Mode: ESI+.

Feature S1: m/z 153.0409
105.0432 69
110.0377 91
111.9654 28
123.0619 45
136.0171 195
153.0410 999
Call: C5H5N4O2+; most likely C5H4N4O2 as [M+H]+. No structure assigned. Retention 0.5 min.

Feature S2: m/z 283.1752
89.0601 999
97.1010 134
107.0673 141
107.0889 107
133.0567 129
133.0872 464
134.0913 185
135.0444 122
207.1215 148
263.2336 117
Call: [M+H]+ of C12H26O7; best candidate, uncertain: Hexaethylene glycol, OCCOCCOCCOCCOCCOCCO. (p = 0.58). Retention 0.6 min.
Possible structures for C12H26O7 [M+H]+ (probability): Hexaethylene glycol, OCCOCCOCCOCCOCCOCCO, p=58%; something else, p=42%

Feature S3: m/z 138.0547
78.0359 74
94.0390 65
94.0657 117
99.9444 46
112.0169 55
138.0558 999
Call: Composition C7H8NO2+; not identified further. Retention 0.6 min.

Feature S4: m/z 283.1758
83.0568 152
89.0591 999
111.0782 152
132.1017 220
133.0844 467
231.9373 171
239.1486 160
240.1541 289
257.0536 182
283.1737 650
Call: [M+H]+ of C12H26O7; best candidate, uncertain: Hexaethylene glycol, OCCOCCOCCOCCOCCOCCO. Some main peaks are unassigned, so the spectrum may be mixed. Retention 0.6 min.

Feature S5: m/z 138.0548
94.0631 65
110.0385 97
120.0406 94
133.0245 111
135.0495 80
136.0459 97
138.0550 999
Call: Composition C7H8NO2+; not identified further. Retention 0.6 min.

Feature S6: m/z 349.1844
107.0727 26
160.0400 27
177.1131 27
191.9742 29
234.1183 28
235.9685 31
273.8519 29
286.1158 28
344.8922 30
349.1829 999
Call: Best ion formula, uncertain: C14H30NaO8+. Another ion of the same compound would help confirm this. Retention 0.7 min.

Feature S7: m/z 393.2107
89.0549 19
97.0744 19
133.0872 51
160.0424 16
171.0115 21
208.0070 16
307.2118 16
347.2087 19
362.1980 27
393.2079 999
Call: Best ion formula, uncertain: C16H34NaO9+. Another ion of the same compound would help confirm this. Retention 0.7 min.

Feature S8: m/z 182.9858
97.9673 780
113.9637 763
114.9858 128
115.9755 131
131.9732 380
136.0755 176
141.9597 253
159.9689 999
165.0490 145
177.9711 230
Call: Reads as inorganic or metal-containing ion. (p = 0.80). Retention 0.7 min.

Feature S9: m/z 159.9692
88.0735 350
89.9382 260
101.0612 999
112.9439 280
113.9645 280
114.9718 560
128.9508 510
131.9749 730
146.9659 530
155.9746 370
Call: Reads as inorganic or metal-containing ion. A better scan would help confirm this. (p = 0.78). Retention 0.7 min.

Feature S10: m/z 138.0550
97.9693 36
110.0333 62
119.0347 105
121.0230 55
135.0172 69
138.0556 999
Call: Composition C7H8NO2+; not identified further. Retention 0.7 min.

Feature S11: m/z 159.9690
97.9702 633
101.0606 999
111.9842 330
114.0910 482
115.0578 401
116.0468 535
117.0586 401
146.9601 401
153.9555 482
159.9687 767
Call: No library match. No confident formula. Retention 0.7 min.

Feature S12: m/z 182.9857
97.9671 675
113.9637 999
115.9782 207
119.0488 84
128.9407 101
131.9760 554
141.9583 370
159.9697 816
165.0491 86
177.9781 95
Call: Reads as inorganic or metal-containing ion. (p = 0.80). Retention 0.8 min.

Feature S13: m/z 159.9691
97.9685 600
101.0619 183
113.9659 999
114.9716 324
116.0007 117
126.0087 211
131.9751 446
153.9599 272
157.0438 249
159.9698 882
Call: Best ion formula, uncertain: C4H2NO4S+. A better scan would help confirm this. Retention 0.8 min.

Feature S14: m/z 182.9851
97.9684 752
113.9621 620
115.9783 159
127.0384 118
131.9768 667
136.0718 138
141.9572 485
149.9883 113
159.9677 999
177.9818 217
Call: Reads as inorganic or metal-containing ion. (p = 0.80). Retention 0.8 min.

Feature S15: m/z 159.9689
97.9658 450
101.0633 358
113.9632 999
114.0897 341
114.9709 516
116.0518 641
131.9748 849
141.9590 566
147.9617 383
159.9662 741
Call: Best ion formula, uncertain: C4H2NO4S+. The call may need more than this one scan. Retention 0.8 min.

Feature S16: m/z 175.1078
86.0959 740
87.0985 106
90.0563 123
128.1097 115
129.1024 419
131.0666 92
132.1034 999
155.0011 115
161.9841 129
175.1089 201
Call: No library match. No confident formula. Losses from the precursor: CH2O2 to 129.1024. By mass alone: 86.0959 C5H12N+. Retention 0.8 min.

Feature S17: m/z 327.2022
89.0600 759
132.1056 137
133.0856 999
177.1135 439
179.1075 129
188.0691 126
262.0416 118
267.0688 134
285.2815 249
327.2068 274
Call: Peaks explained: 179.1075 C11H15O2+, 133.0856 C6H13O3+, 89.0600 C4H9O2+. [M+H]+ of C14H30O8; best candidate, uncertain: heptaethylene glycol, OCCOCCOCCOCCOCCOCCOCCO. Retention 0.8 min.

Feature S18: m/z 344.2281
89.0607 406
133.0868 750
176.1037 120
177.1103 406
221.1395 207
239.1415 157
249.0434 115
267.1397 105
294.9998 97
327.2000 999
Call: [M+NH4]+ of C14H30O8; best candidate, uncertain: heptaethylene glycol, OCCOCCOCCOCCOCCOCCOCCO. (p = 0.58). Retention 0.8 min.
Possible structures for C14H30O8 [M+NH4]+ (probability): heptaethylene glycol, OCCOCCOCCOCCOCCOCCOCCO, p=58%; something else, p=42%

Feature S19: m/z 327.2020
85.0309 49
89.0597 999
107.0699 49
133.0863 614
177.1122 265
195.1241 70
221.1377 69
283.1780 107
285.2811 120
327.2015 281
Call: [M+H]+ of C14H30O8; best candidate, uncertain: heptaethylene glycol, OCCOCCOCCOCCOCCOCCOCCO. A better scan would help confirm this. (p = 0.54). Retention 0.8 min.
Possible structures for C14H30O8 [M+H]+ (probability): heptaethylene glycol, OCCOCCOCCOCCOCCOCCOCCO, p=54%; something else, p=46%

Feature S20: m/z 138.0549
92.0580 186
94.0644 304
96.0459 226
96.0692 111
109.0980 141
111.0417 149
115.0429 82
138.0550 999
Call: Composition C7H8NO2+; not identified further. Retention 0.8 min.

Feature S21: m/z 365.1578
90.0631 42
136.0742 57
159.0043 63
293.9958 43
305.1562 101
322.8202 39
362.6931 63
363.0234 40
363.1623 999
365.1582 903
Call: Best ion formula, uncertain: C14H30KO8+. Another ion of the same compound would help confirm this. Retention 0.8 min.

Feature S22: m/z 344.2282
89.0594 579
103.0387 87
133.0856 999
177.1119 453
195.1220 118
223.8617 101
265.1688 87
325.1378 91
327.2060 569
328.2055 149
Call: Likely heptaethylene glycol, OCCOCCOCCOCCOCCOCCOCCO (C14H30O8, [M+NH4]+). Likely class: Organooxygen compounds. (p = 0.85). Retention 0.8 min.
Possible structures for C14H30O8 [M+NH4]+ (probability): heptaethylene glycol, OCCOCCOCCOCCOCCOCCOCCO, p=85%; something else, p=15%

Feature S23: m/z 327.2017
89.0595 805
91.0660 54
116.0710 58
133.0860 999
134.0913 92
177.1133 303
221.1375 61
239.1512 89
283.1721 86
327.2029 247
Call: C14H30O8, seen as [M+H]+; assigned to heptaethylene glycol, OCCOCCOCCOCCOCCOCCOCCO. Likely class: Organooxygen compounds. A better scan would help confirm this. (p = 0.93). Retention 0.8 min.
Possible structures for C14H30O8 [M+H]+ (probability): heptaethylene glycol, OCCOCCOCCOCCOCCOCCOCCO, p=93%; something else, p=7%

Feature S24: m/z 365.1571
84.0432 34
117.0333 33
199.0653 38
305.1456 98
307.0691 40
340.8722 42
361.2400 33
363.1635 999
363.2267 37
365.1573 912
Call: Best ion formula, uncertain: C14H30KO8+. Another ion of the same compound would help confirm this. Retention 0.8 min.

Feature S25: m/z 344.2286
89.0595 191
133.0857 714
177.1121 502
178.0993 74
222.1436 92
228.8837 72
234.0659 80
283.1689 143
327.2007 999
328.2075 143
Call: [M+NH4]+ of C14H30O8; best candidate, uncertain: heptaethylene glycol, OCCOCCOCCOCCOCCOCCOCCO. (p = 0.58). Retention 0.9 min.
Possible structures for C14H30O8 [M+NH4]+ (probability): heptaethylene glycol, OCCOCCOCCOCCOCCOCCOCCO, p=58%; something else, p=42%

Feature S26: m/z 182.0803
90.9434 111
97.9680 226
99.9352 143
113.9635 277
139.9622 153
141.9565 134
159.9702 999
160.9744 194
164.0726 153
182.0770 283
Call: Best ion formula, uncertain: C9H12NO3+. A better scan would help confirm this. Some main peaks are unassigned, so the spectrum may be mixed. Retention 0.9 min.

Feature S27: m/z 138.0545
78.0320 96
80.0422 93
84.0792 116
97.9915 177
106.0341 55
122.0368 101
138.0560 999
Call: Best ion formula, uncertain: C7H8NO2+. A better scan would help confirm this. Retention 0.9 min.

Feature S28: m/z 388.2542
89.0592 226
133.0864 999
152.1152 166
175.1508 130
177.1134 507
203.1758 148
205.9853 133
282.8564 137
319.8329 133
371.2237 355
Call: Likely Octaethylene glycol, OCCOCCOCCOCCOCCOCCOCCOCCO (C16H34O9, [M+NH4]+). Retention 1.2 min.

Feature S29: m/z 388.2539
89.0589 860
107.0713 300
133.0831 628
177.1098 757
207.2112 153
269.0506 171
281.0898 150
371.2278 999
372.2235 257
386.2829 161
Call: Best ion formula, uncertain: C16H38NO9+. Retention 1.2 min.

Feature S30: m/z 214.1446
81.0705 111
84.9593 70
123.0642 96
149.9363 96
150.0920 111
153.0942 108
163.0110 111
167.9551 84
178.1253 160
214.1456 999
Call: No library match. No confident formula. By mass alone: 81.0705 C6H9+. Retention 1.2 min.

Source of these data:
Organism: Homo sapiens
MS platform: maXis
Method: RP C18 LC-MS/MS positive, maXis qTOF
Material: feces (swab extract)
Extract: 90% ethanol
Dataset: AMG 500 antibiotics 09222016
Repository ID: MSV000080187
